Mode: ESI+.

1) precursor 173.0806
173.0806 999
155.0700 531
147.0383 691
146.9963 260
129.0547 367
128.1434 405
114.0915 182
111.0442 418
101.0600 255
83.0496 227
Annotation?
Mass differences fit H2O to 155.0700. By mass alone: 111.0442 C6H7O2+, 101.0600 C5H9O2+, 83.0496 C5H7O+. Observed at 5.3 min.

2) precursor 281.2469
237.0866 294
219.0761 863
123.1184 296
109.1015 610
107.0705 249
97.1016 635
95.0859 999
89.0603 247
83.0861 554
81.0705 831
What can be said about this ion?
By mass alone: 109.1015 C8H13+, 97.1016 C7H13+, 95.0859 C7H11+, 89.0603 C4H9O2+, 83.0861 C6H11+, 81.0705 C6H9+. Observed at 7.2 min.

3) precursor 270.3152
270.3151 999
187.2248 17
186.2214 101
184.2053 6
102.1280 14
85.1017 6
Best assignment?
By mass alone: 102.1280 C6H16N+, 85.1017 C6H13+. Observed at 7.9 min.

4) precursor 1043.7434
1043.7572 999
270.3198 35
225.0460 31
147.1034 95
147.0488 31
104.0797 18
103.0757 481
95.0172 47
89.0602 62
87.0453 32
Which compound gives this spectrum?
By mass alone: 103.0757 C5H11O2+, 89.0602 C4H9O2+. Observed at 9.6 min.

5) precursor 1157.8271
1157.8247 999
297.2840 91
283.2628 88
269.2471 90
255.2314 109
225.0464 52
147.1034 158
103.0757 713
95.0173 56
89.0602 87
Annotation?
By mass alone: 103.0757 C5H11O2+, 89.0602 C4H9O2+. Observed at 9.6 min.

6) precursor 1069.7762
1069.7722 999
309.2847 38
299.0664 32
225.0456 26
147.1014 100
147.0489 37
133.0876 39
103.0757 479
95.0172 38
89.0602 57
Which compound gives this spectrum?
By mass alone: 103.0757 C5H11O2+, 89.0602 C4H9O2+. Observed at 9.6 min.

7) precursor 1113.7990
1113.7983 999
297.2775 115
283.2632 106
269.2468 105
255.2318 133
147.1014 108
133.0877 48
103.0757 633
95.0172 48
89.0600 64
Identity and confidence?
By mass alone: 103.0757 C5H11O2+, 89.0600 C4H9O2+. Observed at 9.7 min.

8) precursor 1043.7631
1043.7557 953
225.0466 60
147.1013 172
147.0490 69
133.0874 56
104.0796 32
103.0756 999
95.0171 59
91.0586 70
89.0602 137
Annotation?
By mass alone: 103.0756 C5H11O2+, 89.0602 C4H9O2+. Observed at 9.7 min.

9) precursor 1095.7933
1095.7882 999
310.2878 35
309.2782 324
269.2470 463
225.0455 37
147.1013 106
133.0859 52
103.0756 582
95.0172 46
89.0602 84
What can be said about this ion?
By mass alone: 103.0756 C5H11O2+, 89.0602 C4H9O2+. Observed at 9.8 min.

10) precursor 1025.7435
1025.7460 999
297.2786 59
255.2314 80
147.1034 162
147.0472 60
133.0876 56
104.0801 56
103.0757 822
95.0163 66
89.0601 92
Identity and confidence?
By mass alone: 103.0757 C5H11O2+, 89.0601 C4H9O2+. Observed at 9.8 min.

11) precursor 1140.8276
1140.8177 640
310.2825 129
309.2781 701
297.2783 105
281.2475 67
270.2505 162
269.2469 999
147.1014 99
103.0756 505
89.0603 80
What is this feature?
By mass alone: 103.0756 C5H11O2+, 89.0603 C4H9O2+. Observed at 9.8 min.

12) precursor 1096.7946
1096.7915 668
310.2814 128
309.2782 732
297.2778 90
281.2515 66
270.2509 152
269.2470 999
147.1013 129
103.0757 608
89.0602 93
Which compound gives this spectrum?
By mass alone: 103.0757 C5H11O2+, 89.0602 C4H9O2+. Observed at 9.9 min.

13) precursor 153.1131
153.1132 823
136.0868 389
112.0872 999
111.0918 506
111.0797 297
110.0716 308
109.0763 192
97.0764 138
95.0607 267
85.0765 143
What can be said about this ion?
Mass differences fit NH3 to 136.0868. By mass alone: 112.0872 C5H10N3+, 111.0918 C6H11N2+, 110.0716 C5H8N3+, 109.0763 C6H9N2+, 97.0764 C5H9N2+, 95.0607 C5H7N2+, 85.0765 C4H9N2+. Observed at 9.9 min.

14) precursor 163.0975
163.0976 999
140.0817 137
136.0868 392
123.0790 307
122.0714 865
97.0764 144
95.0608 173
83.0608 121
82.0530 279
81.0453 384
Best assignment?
Mass differences fit HCN to 136.0868. By mass alone: 122.0714 C6H8N3+, 97.0764 C5H9N2+, 95.0608 C5H7N2+, 83.0608 C4H7N2+, 81.0453 C4H5N2+. Observed at 10.2 min.

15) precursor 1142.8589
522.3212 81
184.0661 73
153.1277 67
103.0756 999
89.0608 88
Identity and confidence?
By mass alone: 153.1277 C10H17O+, 103.0756 C5H11O2+. Observed at 10.9 min.

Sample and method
Organism: Homo sapiens
Instrument: Q Exactive
Preparation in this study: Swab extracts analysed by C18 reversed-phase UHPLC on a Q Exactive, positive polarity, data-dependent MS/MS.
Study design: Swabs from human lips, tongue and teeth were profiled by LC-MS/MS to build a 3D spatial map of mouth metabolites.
Material: mouth swab
Method: C18 RP-UHPLC, Q Exactive, positive mode
Title: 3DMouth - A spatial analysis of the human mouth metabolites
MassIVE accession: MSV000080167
